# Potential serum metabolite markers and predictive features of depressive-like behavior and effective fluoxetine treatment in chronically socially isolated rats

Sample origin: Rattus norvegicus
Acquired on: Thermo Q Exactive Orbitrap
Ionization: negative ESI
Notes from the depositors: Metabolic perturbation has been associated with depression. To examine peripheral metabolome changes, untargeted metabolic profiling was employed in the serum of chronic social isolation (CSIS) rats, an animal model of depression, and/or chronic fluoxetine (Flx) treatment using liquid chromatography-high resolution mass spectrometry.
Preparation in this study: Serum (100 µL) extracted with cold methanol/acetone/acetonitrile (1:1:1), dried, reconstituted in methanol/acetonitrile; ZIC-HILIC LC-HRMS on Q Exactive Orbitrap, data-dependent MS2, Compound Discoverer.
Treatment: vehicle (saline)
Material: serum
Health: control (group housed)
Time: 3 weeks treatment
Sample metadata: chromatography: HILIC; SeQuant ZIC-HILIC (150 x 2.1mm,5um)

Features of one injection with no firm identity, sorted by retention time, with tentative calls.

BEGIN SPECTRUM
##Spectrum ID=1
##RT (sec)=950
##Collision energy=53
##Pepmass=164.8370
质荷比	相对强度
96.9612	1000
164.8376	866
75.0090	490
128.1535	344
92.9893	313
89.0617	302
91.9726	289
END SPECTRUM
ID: Reads as inorganic or metal-containing ion. This scan alone may not settle the call. Estimated probability 0.78. The spectrum may be mixed.

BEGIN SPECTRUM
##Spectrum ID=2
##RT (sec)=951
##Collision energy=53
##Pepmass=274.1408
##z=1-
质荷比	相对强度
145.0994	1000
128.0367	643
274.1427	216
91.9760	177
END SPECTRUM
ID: Best ion formula, uncertain: C11H20N3O5-. This scan alone may not settle the call. Estimated probability 0.73.
Peak formulas, by exact mass: 128.0367 C5H6NO3-; 145.0994 C6H13N2O2-; 274.1427 precursor

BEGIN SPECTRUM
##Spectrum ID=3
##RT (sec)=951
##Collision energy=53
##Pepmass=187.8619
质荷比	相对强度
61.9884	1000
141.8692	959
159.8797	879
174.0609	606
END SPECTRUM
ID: Reads as inorganic or metal-containing ion. This scan alone may not settle the call. Estimated probability 0.78.

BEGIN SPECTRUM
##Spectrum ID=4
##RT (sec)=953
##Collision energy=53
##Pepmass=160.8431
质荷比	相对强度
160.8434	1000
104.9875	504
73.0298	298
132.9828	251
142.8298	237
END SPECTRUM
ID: Reads as inorganic or metal-containing ion. Estimated probability 0.65.

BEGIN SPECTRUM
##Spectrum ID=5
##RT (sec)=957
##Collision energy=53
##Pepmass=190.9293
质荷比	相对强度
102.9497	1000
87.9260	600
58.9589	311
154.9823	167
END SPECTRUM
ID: Reads as inorganic or metal-containing ion. This scan alone may not settle the call. Estimated probability 0.78.

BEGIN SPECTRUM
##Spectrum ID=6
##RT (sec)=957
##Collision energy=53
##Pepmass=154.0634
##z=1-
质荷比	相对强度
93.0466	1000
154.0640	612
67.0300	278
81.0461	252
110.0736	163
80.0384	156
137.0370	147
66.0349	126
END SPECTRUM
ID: Losses from the precursor: NH3 to 137.0370, CO2 to 110.0736.

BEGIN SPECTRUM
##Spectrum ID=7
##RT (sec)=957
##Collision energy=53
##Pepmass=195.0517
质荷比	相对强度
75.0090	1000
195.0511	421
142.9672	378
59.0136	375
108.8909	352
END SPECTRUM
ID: Best ion formula, uncertain: C7H7N4O3-. Estimated probability 0.50.
Peak formulas, by exact mass: 59.0136 C2H3O2-; 75.0090 C2H3O3-; 195.0511 precursor

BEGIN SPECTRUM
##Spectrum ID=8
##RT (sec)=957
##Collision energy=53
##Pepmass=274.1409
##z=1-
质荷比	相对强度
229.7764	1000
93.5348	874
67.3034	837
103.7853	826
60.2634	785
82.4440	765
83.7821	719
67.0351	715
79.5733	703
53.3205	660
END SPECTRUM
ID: Best ion formula, uncertain: C11H20N3O5-. This scan alone may not settle the call. Some main peaks are unassigned, so the spectrum may be mixed.

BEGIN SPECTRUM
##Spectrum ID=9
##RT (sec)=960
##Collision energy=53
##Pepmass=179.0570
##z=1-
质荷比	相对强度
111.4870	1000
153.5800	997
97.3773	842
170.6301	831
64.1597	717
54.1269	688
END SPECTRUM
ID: Best ion formula, uncertain: C7H7N4O2-. This scan alone may not settle the call. Some main peaks are unassigned, so the spectrum may be mixed.

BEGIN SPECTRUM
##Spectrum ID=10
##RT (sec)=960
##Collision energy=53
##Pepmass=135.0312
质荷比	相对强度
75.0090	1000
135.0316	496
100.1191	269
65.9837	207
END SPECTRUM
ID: Best ion formula, uncertain: C5H3N4O-. The spectrum may be mixed.

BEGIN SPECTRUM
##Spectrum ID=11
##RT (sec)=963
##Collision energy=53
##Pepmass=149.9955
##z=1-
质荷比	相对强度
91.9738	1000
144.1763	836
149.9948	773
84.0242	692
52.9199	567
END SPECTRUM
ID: Reads as inorganic or metal-containing ion. This scan alone may not settle the call. Estimated probability 0.78.

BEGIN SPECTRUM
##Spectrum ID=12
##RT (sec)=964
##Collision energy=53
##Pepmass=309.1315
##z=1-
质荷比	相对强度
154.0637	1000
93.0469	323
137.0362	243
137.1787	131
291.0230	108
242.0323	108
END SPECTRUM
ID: Best ion formula, uncertain: C12H17N6O4-. Likely class: Carboxylic acids and derivatives. Estimated probability 0.86.
Peak formulas, by exact mass: 93.0469 C5H5N2-; 137.0362 C6H5N2O2-

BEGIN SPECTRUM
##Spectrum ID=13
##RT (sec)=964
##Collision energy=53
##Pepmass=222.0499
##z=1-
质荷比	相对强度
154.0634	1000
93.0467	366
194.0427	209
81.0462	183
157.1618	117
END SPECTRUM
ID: No confident match or formula.

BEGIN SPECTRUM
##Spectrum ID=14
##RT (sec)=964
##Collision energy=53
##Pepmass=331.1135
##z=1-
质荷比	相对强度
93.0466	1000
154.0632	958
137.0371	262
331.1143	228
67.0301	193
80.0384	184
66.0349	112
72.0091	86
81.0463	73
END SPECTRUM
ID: Best ion formula, uncertain: C12H16N6NaO4-. This ion alone may not settle the call. Estimated probability 0.85.
Peak formulas, by exact mass: 66.0349 C4H4N-; 67.0301 C3H3N2-; 72.0091 C2H2NO2-; 80.0384 C4H4N2-•; 81.0463 C4H5N2-; 93.0466 C5H5N2-; 154.0632 C6H8N3O2-; 331.1143 precursor

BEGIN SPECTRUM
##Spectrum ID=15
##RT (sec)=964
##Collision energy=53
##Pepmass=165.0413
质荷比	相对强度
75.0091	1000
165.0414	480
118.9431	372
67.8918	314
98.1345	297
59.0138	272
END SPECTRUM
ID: Best ion formula, uncertain: C6H5N4O2-. Some main peaks are unassigned, so the spectrum may be mixed.

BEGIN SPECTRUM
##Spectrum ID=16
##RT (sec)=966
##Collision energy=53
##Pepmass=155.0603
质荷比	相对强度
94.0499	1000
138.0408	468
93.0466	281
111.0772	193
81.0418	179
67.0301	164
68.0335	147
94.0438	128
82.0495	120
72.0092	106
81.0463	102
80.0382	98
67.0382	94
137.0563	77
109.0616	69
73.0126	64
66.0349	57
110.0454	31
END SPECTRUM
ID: No annotation. The spectrum may be mixed.

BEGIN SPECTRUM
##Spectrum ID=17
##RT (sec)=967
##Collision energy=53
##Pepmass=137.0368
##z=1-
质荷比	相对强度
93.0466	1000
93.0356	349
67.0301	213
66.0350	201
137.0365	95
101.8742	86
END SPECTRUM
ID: Best ion formula, uncertain: C6H5N2O2-. Estimated probability 0.81.
Peak formulas, by exact mass: 66.0350 C4H4N- (C2HNO2 lost); 67.0301 C3H3N2- (C3H2O2 lost); 93.0466 C5H5N2- (CO2 lost); 137.0365 precursor

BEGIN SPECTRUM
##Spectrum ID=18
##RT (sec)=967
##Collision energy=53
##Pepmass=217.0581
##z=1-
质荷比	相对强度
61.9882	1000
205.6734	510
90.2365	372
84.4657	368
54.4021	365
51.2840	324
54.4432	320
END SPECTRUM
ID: Best ion formula, uncertain: C7H13N4S2-. This scan alone may not settle the call. Some main peaks are unassigned, so the spectrum may be mixed.

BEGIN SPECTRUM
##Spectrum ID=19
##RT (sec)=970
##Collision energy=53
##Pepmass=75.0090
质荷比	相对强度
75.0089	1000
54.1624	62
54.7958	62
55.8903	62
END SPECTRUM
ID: Best ion formula, uncertain: C2H3O3-. Possibly formed in the source.

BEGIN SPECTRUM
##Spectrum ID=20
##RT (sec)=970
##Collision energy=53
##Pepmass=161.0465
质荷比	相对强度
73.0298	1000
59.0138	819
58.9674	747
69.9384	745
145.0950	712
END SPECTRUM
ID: Best ion formula, uncertain: C7H5N4O-. This ion alone may not settle the call. Some main peaks are unassigned, so the spectrum may be mixed.

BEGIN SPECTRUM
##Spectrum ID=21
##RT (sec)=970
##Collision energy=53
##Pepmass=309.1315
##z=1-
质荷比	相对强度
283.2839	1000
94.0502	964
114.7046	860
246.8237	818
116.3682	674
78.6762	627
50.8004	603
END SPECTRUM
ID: Composition C12H17N6O4-; not identified further. This ion alone may not settle the call. Some main peaks are unassigned, so the spectrum may be mixed.

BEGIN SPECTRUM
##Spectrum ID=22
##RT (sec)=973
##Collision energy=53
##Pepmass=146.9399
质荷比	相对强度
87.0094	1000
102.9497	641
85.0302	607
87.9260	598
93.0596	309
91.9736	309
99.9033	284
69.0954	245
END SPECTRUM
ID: Reads as inorganic or metal-containing ion. This scan alone may not settle the call. Estimated probability 0.78.

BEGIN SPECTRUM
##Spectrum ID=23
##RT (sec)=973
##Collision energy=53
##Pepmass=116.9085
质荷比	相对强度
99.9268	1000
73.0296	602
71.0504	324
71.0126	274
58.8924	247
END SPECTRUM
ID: Not annotated. The spectrum may be mixed.

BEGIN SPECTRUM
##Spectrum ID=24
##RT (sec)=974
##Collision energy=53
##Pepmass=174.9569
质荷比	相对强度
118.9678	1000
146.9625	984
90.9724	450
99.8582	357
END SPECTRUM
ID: Likely calcium adduct ion: CaC3H3O6-. Estimated probability 0.89.

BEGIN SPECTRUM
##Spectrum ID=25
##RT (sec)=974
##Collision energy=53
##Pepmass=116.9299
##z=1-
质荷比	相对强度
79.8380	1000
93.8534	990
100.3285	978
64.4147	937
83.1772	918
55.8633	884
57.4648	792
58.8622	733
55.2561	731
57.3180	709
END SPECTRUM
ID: Reads as inorganic or metal-containing ion. This scan alone may not settle the call. Estimated probability 0.78. The spectrum may be mixed.
